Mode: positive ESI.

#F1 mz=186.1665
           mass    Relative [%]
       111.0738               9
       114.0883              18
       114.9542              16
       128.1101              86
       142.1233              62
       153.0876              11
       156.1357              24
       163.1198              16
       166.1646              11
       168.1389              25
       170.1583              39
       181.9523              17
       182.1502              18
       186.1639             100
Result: Unassigned. Observed at 319 s.

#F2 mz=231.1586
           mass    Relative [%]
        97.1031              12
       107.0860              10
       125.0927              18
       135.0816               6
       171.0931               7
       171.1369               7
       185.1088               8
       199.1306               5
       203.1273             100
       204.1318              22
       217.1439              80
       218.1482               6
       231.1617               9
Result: C12H23O4+; most likely C12H22O4 as [M+H]+. No structure assigned. A better scan would help confirm this. Observed at 316 s.
Peak assignments: 107.0860 C8H11+; 171.1369 C10H19O2+ (loss of C2H4O2); 203.1273 C10H19O4+ (loss of C2H4); 217.1439 C11H21O4+ (loss of CH2)
Candidates for C12H22O4 [M+H]+, with the chance of each: 33% 9-O-ethyl 1-O-methyl nonanedioate, CCOC(=O)CCCCCCCC(=O)OC; 8% ethyl 8-acetyloxyoctanoate, CCOC(=O)CCCCCCCOC(C)=O; 7% ethyl 5-acetyloxyoctanoate, CCCC(CCCC(=O)OCC)OC(C)=O; 52% none of these

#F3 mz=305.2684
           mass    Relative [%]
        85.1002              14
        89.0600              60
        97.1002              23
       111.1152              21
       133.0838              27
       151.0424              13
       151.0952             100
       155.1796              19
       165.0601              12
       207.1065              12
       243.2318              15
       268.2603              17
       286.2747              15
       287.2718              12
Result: C17H37O4+; most likely C17H36O4 as [M+H]+. No structure assigned. Class: Organooxygen compounds. Observed at 320 s.
Peak assignments: 85.1002 C6H13+; 97.1002 C7H13+; 151.0952 C6H15O4+; 155.1796 C11H23+; 243.2318 C15H31O2+ (loss of C2H6O2)
Candidates for C17H36O4 [M+H]+, with the chance of each: 20% 2-[2-(2-undecoxyethoxy)ethoxy]ethanol, CCCCCCCCCCCOCCOCCOCCO; 6% 2-[2-[2-(3-methyldecoxy)ethoxy]ethoxy]ethanol, CCCCCCCC(C)CCOCCOCCOCCO; 4% 2-[2-(2-undecan-5-yloxyethoxy)ethoxy]ethanol, CCCCCCC(CCCC)OCCOCCOCCO; 3% 2-[2-[2-(2-methyldecoxy)ethoxy]ethoxy]ethanol, CCCCCCCCC(C)COCCOCCOCCO; 67% none of these

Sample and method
Source: Homo sapiens
Mass spectrometer: maXis
Preparation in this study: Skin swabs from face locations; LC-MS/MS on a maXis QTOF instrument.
Sample: treatment: Colgate facial cleanser; time: day 14, 24 hours after use; material: facial skin swab
Data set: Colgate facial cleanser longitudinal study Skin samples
